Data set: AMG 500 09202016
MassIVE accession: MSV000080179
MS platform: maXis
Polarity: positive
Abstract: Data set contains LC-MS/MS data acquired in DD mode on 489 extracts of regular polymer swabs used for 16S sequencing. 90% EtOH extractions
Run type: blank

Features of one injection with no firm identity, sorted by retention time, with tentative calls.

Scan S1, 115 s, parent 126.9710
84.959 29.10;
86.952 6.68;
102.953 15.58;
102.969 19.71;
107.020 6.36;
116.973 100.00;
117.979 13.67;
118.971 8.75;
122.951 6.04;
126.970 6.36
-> Reads as inorganic or metal-containing ion. (p = 0.80)

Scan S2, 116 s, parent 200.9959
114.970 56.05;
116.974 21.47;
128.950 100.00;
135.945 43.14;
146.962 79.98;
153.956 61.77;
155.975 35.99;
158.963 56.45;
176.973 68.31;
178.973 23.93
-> Reads as inorganic or metal-containing ion. This scan alone may not settle the call. (p = 0.77)

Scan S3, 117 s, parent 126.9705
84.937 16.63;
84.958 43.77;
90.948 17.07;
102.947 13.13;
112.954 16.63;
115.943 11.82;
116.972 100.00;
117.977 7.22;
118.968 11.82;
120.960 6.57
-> Reads as inorganic or metal-containing ion. (p = 0.80)

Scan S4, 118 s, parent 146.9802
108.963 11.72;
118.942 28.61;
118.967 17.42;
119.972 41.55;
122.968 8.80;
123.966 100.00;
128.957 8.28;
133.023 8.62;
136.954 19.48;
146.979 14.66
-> Reads as inorganic or metal-containing ion. (p = 0.80)

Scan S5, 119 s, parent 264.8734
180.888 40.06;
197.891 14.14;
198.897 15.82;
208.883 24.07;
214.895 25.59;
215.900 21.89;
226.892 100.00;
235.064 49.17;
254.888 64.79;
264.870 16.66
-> Ion formula probably C5Cl2NaO5S+. Some main peaks are unassigned, so the spectrum may be mixed.

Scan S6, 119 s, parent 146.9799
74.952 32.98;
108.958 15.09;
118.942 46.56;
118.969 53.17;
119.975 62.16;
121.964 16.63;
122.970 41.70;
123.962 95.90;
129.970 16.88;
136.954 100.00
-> Reads as inorganic or metal-containing ion. (p = 0.80)

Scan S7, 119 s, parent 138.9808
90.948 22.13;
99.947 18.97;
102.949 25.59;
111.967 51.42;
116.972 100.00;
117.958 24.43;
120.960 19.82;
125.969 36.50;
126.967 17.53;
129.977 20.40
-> Reads as inorganic or metal-containing ion. This scan alone may not settle the call. (p = 0.78)

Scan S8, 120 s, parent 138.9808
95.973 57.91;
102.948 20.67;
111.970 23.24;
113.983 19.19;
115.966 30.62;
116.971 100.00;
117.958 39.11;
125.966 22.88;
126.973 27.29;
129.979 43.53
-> Reads as inorganic or metal-containing ion. This scan alone may not settle the call. (p = 0.78)

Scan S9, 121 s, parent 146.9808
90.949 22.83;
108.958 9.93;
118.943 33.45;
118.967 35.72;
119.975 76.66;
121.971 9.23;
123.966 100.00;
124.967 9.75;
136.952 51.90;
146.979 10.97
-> Reads as inorganic or metal-containing ion. (p = 0.80)

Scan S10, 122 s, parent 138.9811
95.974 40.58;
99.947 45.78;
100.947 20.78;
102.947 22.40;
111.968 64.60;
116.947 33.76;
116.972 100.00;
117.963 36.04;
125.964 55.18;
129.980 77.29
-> Reads as inorganic or metal-containing ion. (p = 0.80)

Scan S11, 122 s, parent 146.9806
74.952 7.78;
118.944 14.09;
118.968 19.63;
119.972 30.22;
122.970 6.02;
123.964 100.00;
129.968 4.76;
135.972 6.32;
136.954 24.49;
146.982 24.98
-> Reads as inorganic or metal-containing ion. (p = 0.80)

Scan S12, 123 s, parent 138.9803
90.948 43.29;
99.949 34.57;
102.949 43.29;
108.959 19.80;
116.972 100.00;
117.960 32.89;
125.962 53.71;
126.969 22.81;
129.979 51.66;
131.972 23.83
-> Reads as inorganic or metal-containing ion. This scan alone may not settle the call. (p = 0.78)

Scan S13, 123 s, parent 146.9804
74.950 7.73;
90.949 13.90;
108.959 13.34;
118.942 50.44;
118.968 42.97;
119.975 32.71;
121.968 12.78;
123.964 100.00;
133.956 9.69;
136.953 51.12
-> Reads as inorganic or metal-containing ion. (p = 0.80)

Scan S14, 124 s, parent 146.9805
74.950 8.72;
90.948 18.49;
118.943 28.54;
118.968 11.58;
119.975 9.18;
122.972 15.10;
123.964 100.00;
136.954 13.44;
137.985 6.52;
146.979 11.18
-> Reads as inorganic or metal-containing ion. (p = 0.80)

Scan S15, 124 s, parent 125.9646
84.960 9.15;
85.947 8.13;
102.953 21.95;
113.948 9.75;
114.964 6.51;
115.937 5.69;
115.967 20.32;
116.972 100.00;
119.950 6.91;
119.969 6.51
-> Reads as inorganic or metal-containing ion. (p = 0.80)

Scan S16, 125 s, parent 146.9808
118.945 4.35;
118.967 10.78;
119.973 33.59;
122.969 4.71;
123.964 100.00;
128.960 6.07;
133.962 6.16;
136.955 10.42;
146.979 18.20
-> Reads as inorganic or metal-containing ion. (p = 0.80)

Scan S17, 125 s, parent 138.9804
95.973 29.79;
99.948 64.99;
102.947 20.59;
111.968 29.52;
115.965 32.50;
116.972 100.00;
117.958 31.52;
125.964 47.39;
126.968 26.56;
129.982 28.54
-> Reads as inorganic or metal-containing ion. (p = 0.80)

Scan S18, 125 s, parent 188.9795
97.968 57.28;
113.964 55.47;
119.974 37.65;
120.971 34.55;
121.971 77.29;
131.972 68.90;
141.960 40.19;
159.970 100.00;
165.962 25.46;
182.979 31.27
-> Reads as inorganic or metal-containing ion. (p = 0.80)

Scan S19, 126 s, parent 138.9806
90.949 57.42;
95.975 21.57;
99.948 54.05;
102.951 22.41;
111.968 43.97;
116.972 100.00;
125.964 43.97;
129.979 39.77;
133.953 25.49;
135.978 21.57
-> Reads as inorganic or metal-containing ion. This scan alone may not settle the call. (p = 0.78)

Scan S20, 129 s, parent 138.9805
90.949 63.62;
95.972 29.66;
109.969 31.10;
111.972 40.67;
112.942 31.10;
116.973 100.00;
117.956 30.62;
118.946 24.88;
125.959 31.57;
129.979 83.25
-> Reads as inorganic or metal-containing ion. This scan alone may not settle the call. (p = 0.78)

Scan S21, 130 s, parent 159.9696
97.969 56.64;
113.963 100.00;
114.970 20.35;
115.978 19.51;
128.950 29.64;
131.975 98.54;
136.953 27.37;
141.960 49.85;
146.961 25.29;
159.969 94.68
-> Reads as inorganic or metal-containing ion. (p = 0.80)

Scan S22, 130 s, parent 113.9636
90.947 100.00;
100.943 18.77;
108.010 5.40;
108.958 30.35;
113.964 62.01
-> Reads as inorganic or metal-containing ion. (p = 0.80)

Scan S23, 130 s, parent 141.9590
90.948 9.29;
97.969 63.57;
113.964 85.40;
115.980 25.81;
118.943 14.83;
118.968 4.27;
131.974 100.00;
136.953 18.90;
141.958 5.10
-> Reads as inorganic or metal-containing ion. (p = 0.80)

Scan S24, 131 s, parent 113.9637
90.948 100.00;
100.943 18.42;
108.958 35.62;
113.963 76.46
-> Reads as inorganic or metal-containing ion. (p = 0.80)

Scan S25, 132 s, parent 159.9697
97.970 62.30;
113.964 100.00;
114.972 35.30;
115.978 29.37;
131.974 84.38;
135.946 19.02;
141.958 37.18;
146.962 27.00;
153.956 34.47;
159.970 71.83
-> Reads as inorganic or metal-containing ion. (p = 0.80)

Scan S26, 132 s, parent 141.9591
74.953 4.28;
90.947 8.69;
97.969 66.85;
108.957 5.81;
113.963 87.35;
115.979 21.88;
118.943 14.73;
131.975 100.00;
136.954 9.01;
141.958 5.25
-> Reads as inorganic or metal-containing ion. (p = 0.80)

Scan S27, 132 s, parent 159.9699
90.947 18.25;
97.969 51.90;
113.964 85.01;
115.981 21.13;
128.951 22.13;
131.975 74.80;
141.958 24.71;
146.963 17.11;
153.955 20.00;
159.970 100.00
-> Reads as inorganic or metal-containing ion. (p = 0.80)

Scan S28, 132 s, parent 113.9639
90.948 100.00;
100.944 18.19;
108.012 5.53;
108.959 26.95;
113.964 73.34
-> Reads as inorganic or metal-containing ion. (p = 0.80)

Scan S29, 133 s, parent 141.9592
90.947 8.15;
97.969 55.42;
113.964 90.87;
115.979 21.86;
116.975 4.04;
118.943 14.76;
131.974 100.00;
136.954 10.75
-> Reads as inorganic or metal-containing ion. (p = 0.80)

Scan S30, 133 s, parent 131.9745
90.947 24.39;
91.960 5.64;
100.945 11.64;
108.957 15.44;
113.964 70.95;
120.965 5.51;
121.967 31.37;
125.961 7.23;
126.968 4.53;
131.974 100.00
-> Reads as inorganic or metal-containing ion. (p = 0.80)
